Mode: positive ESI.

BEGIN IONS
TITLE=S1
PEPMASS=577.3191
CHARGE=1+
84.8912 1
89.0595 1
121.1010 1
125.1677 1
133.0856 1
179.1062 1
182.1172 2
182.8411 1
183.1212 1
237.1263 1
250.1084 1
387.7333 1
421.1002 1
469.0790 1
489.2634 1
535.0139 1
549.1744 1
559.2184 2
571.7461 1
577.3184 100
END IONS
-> Ion formula C26H50NaO12+; adduct and structure open. This ion alone may not settle the call. RT = 6.5 min

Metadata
Source given for the study: environmental samples
Acquired on: LTQ Orbitrap Elite
This injection: method: LC-MS/MS positive mode, LTQ Orbitrap Elite; site: Imperial Beach; setting: pier ocean water; latitude and longitude as deposited: 32.58 N, 117.14 W; extract: PPL solid-phase extraction; material: seawater or river water
Title: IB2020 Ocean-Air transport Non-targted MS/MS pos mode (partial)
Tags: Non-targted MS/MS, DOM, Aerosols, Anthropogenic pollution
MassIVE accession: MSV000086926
